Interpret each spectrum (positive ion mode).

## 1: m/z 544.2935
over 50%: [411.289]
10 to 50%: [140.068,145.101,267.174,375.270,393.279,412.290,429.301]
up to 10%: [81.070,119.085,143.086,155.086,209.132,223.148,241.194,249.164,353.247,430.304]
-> Ion C27H46NO8S+, likely [M+NH4]+ of C27H42O8S; structure open. Retention 4.8 min.

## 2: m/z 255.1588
over 50%: [195.138 [C12H19O2+ loss of C2H4O2]]
10 to 50%: [109.101 [C8H13+ loss of C6H10O4],139.075 [C8H11O2+ loss of C6H12O2],149.133 [C11H17+ loss of C3H6O4],151.148 [C11H19+ loss of C3H4O4],255.159 [C14H23O4+ precursor]]
up to 10%: [57.070 [C4H9+ loss of C10H14O4],95.085 [C7H11+ loss of C7H12O4],125.096 [C8H13O+ loss of C6H10O3],135.081 [C9H11O+ loss of C5H12O3],137.096 [C9H13O+ loss of C5H10O3],167.143 [C11H19O+ loss of C3H4O3],172.097,191.144 [C13H19O+ loss of CH2O2 + H2O],193.159 [C13H21O+ loss of CH2O3],196.141,232.929,236.237]
-> Ion C14H23O4+, likely [M+H]+ of C14H22O4; structure open. Retention 4.8 min.

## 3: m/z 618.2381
over 50%: [148.004 [C2H7NNaO3S+]]
10 to 50%: [395.256,484.250 [C22H39NNaO9+ loss of C4H6OS2],502.259,520.270 [C26H43NNaO6S+ loss of H2O4S]]
up to 10%: [140.068 [C5H11NNaO2+],377.245,503.262]
-> Tentatively 3-Sulfocholyltaurine, CC(CCC(=O)NCCS(=O)(=O)O)C1CCC2C3C(O)CC4CC(OS(=O)(=O)O)CCC4(C)C3CC(O)C12C or a related isomer (C26H45NO10S2, [M+Na]+). Likely class: Steroids and steroid derivatives. Retention 4.9 min.
Structure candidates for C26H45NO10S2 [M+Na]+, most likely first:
  3-Sulfocholyltaurine, CC(CCC(=O)NCCS(=O)(=O)O)C1CCC2C3C(O)CC4CC(OS(=O)(=O)O)CCC4(C)C3CC(O)C12C (14%)
  CC(CCC(=O)NCCS(=O)(=O)O)C1CCC2C3C(OS(=O)(=O)O)CC4CC(O)CCC4(C)C3CC(O)C12C (9%)
  CC(CCC(=O)NCCS(=O)(=O)O)C1CCC2C3C(OS(=O)(=O)O)C(O)C4CC(O)CCC4(C)C3CCC12C (7%)
  none of these (70%)

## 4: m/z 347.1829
over 50%: [347.183 [C18H28NaO5+ precursor]]
10 to 50%: [223.094 [C10H16NaO4+ loss of C8H12O],261.146 [C14H22NaO3+ loss of C4H6O2]]
up to 10%: [67.054 [C5H7+],80.948,109.026 [C4H6NaO2+],109.101 [C8H13+],129.125,136.832,173.118 [C9H17O3+ loss of C9H11NaO2],262.150,269.017]
-> Ion C18H28NaO5+, likely [M+Na]+ of C18H28O5; structure open. Retention 4.9 min.

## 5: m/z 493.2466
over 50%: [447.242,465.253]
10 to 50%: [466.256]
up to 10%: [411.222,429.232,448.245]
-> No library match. Tentative formulas, best first: C24H37N4O5S+ 0.13. Mass differences fit CO to 465.253, CH2O2 to 447.242. Retention 5.0 min.

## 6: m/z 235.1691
over 50%: [217.159 [C15H21O+ loss of H2O]]
10 to 50%: [218.162,235.169 [C15H23O2+ precursor]]
-> Tentatively Valerenic acid, CC(=CC1CCC(C)C2CCC(C)=C12)C(=O)O or a related isomer (C15H22O2, [M+H]+). Retention 4.7 min.
Structure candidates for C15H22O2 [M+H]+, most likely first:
  Valerenic acid, CC(=CC1CCC(C)C2CCC(C)=C12)C(=O)O (24%)
  none of these (76%)

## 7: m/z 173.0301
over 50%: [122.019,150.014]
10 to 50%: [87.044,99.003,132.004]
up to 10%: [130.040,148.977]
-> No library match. No formula scored well. Retention 4.8 min.

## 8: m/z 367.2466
over 50%: [367.246 [C21H35O5+ precursor]]
10 to 50%: [275.200 [C18H27O2+ loss of C3H8O3]]
up to 10%: [57.070 [C4H9+],81.070 [C6H9+],85.065 [C5H9O+],91.054 [C7H7+],93.070 [C7H9+],95.086 [C7H11+],105.070 [C8H9+],107.049 [C7H7O+],107.086 [C8H11+],133.101 [C10H13+],137.096 [C9H13O+],147.117 [C11H15+],173.132 [C13H17+ loss of C8H18O5],175.112 [C12H15O+ loss of C9H20O4],191.143 [C13H19O+ loss of C8H16O4],349.238 [C21H33O4+ loss of H2O]]
-> A weak lead: MG 18:4;O, C21H34O5, [M+H]+. Retention 4.9 min.

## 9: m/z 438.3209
over 50%: [355.263 [C24H35O2+ loss of CH9NO3],373.274 [C24H37O3+ loss of CH7NO2]]
10 to 50%: [147.117 [C11H15+],159.117 [C12H15+],161.132 [C12H17+],213.164 [C16H21+],247.169 [C16H23O2+ loss of C9H21NO3],356.267,374.276]
up to 10%: [107.085 [C8H11+],119.086 [C9H11+],121.101 [C9H13+],133.101 [C10H13+],145.101 [C11H13+],211.148 [C16H19+],231.174 [C16H23O+],261.185 [C17H25O2+ loss of C8H19NO3],337.252 [C24H33O+ loss of CH11NO4]]
-> Tentative composition C25H44NO5+. Retention 4.9 min.

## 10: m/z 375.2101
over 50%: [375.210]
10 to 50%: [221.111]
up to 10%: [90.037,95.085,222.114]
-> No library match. Tentative formulas, best first: C21H31N2O2S+ 0.83. Top candidate: [M+H]+ of C21H30N2O2S. If C21H31N2O2S+: fragments: 221.111 C12H17N2S+, 95.085 C7H11+, 90.037 C3H8NS+. Retention 4.8 min.

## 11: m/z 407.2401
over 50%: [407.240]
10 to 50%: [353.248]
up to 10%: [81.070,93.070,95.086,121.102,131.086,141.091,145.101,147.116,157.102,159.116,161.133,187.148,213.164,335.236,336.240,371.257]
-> Tentative composition C21H36NaO6+. This spectrum alone may not be enough to confirm it. Retention 4.9 min.

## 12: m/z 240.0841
over 50%: [87.044 [C4H7O2+ loss of C5H8NNaO3],172.097 [C8H14NO3+ loss of CHNaO2]]
10 to 50%: [158.082 [C7H12NO3+ loss of C2H3NaO2],163.111,227.128]
up to 10%: [73.029 [C3H5O2+ loss of C6H10NNaO3],95.086 [C7H11+ loss of C2H4NNaO5],96.876,133.984,135.117,145.101,220.104,231.175,240.085 [C9H15NNaO5+ precursor]]
-> Tentative composition C9H15NNaO5+. This ion alone may not settle the call. Retention 4.8 min.

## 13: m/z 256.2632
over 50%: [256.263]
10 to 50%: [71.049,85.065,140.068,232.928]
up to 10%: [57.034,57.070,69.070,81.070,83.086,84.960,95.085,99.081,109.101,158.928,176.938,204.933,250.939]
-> Tentative composition C16H34NO+. May be an in-source fragment. Retention 4.9 min.

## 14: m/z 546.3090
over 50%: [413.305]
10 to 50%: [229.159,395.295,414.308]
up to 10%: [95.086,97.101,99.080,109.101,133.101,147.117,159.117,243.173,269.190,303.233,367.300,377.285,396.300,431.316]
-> Tentative composition C27H48NO8S+. Retention 4.9 min.

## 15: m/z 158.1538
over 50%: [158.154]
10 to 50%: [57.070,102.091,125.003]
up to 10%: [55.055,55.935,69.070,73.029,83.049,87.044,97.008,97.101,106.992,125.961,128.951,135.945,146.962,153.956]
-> Ion C9H20NO+, likely [M+H]+ of C9H19NO; structure open. Retention 4.7 min.

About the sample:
Organism or sample type: Mus musculus
Acquired on: Q Exactive
Preparation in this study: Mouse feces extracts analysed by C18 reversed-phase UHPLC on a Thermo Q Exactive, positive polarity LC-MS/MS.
Sample: medium: high-fat diet; material: feces
Project: SEED - Fpr1
